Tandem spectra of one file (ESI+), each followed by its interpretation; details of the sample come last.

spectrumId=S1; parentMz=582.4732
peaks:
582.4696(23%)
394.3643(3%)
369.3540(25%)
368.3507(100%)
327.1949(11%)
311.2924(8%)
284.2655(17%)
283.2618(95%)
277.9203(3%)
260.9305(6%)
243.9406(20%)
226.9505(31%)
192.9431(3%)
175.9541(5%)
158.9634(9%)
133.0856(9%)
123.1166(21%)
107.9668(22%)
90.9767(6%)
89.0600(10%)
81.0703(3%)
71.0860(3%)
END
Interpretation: By mass alone: 123.1166 C9H15+, 89.0600 C4H9O2+. No confident formula. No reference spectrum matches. Eluted at 1192 s.

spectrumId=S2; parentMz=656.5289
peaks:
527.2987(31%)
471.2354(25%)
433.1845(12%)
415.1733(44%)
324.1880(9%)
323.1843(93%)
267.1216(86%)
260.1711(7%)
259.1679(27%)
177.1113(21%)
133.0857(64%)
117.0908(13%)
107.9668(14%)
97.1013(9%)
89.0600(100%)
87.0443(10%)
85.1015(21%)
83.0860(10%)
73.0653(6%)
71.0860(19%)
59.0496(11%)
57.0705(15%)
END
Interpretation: By mass alone: 97.1013 C7H13+, 89.0600 C4H9O2+, 87.0443 C4H7O2+, 85.1015 C6H13+, 83.0860 C6H11+, 73.0653 C4H9O+, 71.0860 C5H11+, 59.0496 C3H7O+, 57.0705 C4H9+. No confident formula. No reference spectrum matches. Eluted at 1194 s.

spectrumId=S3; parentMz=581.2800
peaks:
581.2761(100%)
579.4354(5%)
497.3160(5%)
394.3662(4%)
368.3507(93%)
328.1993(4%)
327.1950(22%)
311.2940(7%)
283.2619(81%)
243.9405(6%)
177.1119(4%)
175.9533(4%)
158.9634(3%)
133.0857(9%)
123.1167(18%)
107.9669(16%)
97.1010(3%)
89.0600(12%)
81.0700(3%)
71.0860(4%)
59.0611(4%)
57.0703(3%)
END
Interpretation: By mass alone: 123.1167 C9H15+, 89.0600 C4H9O2+. No confident formula. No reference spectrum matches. Eluted at 1194 s.

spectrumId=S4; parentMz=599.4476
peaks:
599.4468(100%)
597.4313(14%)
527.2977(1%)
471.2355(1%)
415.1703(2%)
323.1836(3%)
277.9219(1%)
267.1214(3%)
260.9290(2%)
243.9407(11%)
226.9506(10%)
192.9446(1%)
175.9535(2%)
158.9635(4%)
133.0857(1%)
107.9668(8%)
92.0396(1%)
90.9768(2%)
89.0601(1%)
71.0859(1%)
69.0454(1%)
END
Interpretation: By mass alone: 89.0601 C4H9O2+, 69.0454 C3H5N2+. No confident formula. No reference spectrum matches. Eluted at 1195 s.

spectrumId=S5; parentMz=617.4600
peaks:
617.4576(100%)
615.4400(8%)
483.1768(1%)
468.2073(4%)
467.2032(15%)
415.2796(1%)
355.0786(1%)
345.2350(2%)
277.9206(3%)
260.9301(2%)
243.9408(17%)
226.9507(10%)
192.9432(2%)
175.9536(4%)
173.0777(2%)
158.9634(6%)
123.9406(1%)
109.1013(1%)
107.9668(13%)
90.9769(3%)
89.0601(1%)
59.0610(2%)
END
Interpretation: By mass alone: 109.1013 C8H13+, 89.0601 C4H9O2+, 59.0610 C2H7N2+. No confident formula. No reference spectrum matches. Eluted at 1198 s.

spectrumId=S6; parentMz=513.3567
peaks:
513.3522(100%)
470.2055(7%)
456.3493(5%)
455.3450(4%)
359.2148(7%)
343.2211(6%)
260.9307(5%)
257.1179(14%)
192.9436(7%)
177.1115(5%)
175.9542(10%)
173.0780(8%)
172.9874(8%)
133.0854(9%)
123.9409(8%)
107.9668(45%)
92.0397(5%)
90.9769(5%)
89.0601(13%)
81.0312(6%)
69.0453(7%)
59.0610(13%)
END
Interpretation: By mass alone: 89.0601 C4H9O2+, 69.0453 C3H5N2+, 59.0610 C2H7N2+. No confident formula. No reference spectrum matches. Eluted at 1198 s.

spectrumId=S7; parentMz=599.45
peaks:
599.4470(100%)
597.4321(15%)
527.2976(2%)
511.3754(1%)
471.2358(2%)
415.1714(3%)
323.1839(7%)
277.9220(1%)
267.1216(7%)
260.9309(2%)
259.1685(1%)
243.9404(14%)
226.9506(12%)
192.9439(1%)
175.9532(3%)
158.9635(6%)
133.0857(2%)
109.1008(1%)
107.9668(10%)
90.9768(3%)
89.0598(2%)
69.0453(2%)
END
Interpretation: By mass alone: 109.1008 C8H13+, 89.0598 C4H9O2+, 69.0453 C3H5N2+. No confident formula. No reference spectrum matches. Eluted at 1201 s.

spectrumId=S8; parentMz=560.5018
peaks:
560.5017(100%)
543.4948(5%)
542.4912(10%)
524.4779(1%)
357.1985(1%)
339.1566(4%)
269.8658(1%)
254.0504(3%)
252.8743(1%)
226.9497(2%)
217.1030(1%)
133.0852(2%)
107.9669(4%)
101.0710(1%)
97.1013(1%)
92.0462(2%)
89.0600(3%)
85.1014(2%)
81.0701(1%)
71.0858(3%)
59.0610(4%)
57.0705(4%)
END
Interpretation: By mass alone: 101.0710 C4H9N2O+, 97.1013 C7H13+, 89.0600 C4H9O2+, 85.1014 C6H13+, 81.0701 C6H9+, 71.0858 C5H11+, 59.0610 C2H7N2+, 57.0705 C4H9+. No confident formula. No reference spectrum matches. Eluted at 1202 s.

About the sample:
Source: Nostoc punctiforme
MS platform: Q Exactive
Preparation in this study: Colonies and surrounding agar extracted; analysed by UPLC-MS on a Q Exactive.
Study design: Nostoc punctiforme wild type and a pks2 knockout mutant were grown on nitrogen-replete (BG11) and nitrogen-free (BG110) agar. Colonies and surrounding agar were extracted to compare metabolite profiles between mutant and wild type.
Run details: extract: colony and surrounding agar; genotype: pks2 knockout; strain: ATCC 29133 (PCC 73102)
Title: Nostoc punctiforme ATCC 29133
